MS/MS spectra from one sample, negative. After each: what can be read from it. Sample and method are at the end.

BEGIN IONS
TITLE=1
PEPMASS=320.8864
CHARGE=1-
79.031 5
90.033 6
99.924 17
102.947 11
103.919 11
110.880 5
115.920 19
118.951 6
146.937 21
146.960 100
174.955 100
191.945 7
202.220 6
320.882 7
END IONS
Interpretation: Likely inorganic or metal-containing ion. Estimated probability 0.80. RT = 463 s Energy setting: 30.

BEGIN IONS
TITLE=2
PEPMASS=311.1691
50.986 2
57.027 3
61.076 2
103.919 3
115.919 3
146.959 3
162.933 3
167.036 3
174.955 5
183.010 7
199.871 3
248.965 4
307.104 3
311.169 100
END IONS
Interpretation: Best ion formula, uncertain: C17H27O3S-. This scan alone may not settle the call. RT = 445 s Energy setting: 30.

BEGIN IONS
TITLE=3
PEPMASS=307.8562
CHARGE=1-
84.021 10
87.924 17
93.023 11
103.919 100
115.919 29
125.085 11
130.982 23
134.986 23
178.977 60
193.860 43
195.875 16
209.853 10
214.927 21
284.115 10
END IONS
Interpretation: Likely inorganic or metal-containing ion. Estimated probability 0.80. RT = 445 s Energy setting: 30.

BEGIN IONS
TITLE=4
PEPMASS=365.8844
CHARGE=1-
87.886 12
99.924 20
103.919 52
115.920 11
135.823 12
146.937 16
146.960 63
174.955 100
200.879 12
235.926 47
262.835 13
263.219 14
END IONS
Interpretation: Likely inorganic or metal-containing ion. Estimated probability 0.80. RT = 461 s Energy setting: 30.

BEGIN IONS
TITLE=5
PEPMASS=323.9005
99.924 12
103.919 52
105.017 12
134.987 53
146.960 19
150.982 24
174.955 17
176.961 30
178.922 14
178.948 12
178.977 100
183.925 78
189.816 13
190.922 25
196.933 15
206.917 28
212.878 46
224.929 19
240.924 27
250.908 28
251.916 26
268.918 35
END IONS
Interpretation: Likely inorganic or metal-containing ion. Estimated probability 0.80. RT = 461 s Energy setting: 30.

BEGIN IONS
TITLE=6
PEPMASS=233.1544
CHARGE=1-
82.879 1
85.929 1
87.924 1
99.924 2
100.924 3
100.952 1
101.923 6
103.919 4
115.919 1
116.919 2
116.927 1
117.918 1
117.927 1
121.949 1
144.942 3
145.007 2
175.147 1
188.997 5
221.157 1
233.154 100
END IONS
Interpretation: Likely inorganic or metal-containing ion. Estimated probability 0.80. RT = 459 s Energy setting: 30.

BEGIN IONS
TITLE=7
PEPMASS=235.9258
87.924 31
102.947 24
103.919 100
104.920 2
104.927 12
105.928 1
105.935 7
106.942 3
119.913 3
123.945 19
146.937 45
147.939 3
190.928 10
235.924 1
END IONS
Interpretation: Likely inorganic or metal-containing ion. Estimated probability 0.80. RT = 457 s Energy setting: 30.

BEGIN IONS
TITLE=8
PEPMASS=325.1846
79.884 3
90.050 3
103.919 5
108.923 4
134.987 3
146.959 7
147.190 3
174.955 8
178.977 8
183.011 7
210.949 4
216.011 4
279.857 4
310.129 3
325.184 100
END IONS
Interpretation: C18H29O3S-; most likely C18H30O3S as [M-H]-. No structure assigned. RT = 471 s Energy setting: 30.

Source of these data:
Source given for the study: Reticulitermes speratus
MS platform: Q Exactive
Sample: isolate: KF_MT552; tissue: King food; organism: Reticulitermes speratus
Accession: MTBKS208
